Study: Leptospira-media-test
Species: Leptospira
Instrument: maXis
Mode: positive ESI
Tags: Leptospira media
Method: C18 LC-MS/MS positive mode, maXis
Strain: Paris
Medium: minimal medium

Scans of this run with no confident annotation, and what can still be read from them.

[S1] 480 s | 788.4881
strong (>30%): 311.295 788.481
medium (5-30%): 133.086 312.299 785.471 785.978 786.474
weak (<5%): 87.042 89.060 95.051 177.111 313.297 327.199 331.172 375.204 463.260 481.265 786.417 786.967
Fragments with one fitting formula: 133.086 C6H13O3+, 89.060 C4H9O2+. Formula: undetermined. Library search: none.

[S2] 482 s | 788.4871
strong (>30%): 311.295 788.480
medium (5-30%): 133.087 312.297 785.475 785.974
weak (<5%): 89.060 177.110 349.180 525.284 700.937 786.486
Fragments with one fitting formula: 133.087 C6H13O3+, 89.060 C4H9O2+. Formula: undetermined. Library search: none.

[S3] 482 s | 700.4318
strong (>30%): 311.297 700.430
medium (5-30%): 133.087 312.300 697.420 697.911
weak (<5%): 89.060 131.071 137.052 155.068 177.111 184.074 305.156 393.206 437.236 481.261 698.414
Fragments with one fitting formula: 133.087 C6H13O3+, 89.060 C4H9O2+. Formula: undetermined. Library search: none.

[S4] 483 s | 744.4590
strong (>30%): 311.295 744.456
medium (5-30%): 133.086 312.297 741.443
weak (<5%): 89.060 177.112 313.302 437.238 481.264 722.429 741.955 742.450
Fragments with one fitting formula: 133.086 C6H13O3+, 89.060 C4H9O2+. Formula: undetermined. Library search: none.

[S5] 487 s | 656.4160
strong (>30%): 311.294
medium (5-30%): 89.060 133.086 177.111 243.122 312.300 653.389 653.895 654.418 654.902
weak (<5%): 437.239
Fragments with one fitting formula: 133.086 C6H13O3+, 89.060 C4H9O2+. Candidate ion formulas, none certain: C38H58NO8+, score 0.27. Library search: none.

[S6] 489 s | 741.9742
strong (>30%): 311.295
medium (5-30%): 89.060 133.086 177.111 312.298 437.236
Fragments with one fitting formula: 133.086 C6H13O3+, 89.060 C4H9O2+. Formula: undetermined. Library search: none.

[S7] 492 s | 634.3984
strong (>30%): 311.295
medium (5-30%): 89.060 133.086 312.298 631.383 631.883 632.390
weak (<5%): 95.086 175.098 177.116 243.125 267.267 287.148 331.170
Fragments with one fitting formula: 133.086 C6H13O3+, 89.060 C4H9O2+. Formula: undetermined. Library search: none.

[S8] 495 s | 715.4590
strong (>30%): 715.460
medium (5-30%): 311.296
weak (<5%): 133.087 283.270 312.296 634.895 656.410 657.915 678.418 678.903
Fragments with one fitting formula: 133.087 C6H13O3+. Candidate ion formulas, none certain: C45H63O7+, score 0.09. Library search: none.

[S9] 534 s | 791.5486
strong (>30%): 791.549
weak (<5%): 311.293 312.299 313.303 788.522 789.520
Composition C40H80NaO13+; not identified further. This ion alone may not settle the call.

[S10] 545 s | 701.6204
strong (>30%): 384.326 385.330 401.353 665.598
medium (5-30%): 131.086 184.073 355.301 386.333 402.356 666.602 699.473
Mass differences fit 2 H2O to 665.598. Ion formula probably C44H81N2O4+. Class: Fatty Acyls. Estimated probability 0.67.
Possible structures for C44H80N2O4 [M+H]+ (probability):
CCCCCCC(O)CCCCCCCCCCC(=O)NCc1cccc(CNC(=O)CCCCCCCCCCC(O)CCCCCC)c1, p=0.28
CCCCCCC(O)CCCCCCCCCCC(=O)NCc1ccc(CNC(=O)CCCCCCCCCCC(O)CCCCCC)cc1, p=0.17
CCCCCCCC(O)CCCCCCCCCC(=O)NCc1cccc(CNC(=O)CCCCCCCCCC(O)CCCCCCC)c1, p=0.03
none of these, p=0.52

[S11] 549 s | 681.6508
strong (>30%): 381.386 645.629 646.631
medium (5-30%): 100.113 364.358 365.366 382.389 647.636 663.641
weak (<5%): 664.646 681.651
Mass differences fit 2 H2O to 645.629. Tentatively CCCCCCC(O)CCCCCCCCCCC(=O)NCCCCCCNC(=O)CCCCCCCCCCC(O)CCCCCC or a related isomer (C42H84N2O4, [M+H]+). Class: Fatty Acyls. Estimated probability 0.51.
Possible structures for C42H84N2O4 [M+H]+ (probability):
CCCCCCC(O)CCCCCCCCCCC(=O)NCCCCCCNC(=O)CCCCCCCCCCC(O)CCCCCC, p=0.51
CCCCCCCCC(O)CCCCCCCCC(=O)NCCCCCCNC(=O)CCCCCCCCC(O)CCCCCCCC, p=0.04
none of these, p=0.45

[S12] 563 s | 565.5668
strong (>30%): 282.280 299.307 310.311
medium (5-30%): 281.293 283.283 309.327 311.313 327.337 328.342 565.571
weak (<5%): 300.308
Likely N-[2-(hexadecanoylamino)ethyl]octadecanamide, CCCCCCCCCCCCCCCCCC(=O)NCCNC(=O)CCCCCCCCCCCCCCC or a close isomer (C36H72N2O2, [M+H]+). Class: Fatty Acyls. Estimated probability 0.73.
Possible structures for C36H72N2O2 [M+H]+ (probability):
N-[2-(hexadecanoylamino)ethyl]octadecanamide, CCCCCCCCCCCCCCCCCC(=O)NCCNC(=O)CCCCCCCCCCCCCCC, p=0.73
none of these, p=0.27

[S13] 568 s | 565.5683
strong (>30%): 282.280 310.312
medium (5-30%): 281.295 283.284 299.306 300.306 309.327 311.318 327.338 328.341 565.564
Likely N-[2-(hexadecanoylamino)ethyl]octadecanamide, CCCCCCCCCCCCCCCCCC(=O)NCCNC(=O)CCCCCCCCCCCCCCC or a close isomer (C36H72N2O2, [M+H]+). Class: Fatty Acyls. Estimated probability 0.73.
Possible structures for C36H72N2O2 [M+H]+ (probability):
N-[2-(hexadecanoylamino)ethyl]octadecanamide, CCCCCCCCCCCCCCCCCC(=O)NCCNC(=O)CCCCCCCCCCCCCCC, p=0.73
none of these, p=0.27

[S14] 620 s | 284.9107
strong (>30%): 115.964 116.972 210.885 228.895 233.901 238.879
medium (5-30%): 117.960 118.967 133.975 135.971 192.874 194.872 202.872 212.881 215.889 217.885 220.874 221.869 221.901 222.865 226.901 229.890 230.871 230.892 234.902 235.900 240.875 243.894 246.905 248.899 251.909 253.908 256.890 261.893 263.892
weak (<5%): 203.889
Reads as inorganic or metal-containing ion. Estimated probability 0.80.

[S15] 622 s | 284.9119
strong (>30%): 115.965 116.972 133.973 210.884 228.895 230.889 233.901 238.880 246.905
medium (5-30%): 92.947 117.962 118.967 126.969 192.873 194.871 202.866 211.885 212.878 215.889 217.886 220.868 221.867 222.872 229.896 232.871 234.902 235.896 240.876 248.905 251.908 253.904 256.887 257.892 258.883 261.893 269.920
Reads as inorganic or metal-containing ion. Estimated probability 0.80.

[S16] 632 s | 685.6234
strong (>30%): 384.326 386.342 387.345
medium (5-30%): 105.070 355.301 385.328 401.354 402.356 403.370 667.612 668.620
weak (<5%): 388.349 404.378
Mass differences fit H2O to 667.612. Ion formula probably C44H81N2O3+. Estimated probability 0.59.
Possible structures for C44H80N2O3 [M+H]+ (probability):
CCCCCCCCCCCCCCCCCC(=O)NCc1cccc(CNC(=O)CCCCCCCCCCC(O)CCCCCC)c1, p=0.26
none of these, p=0.74
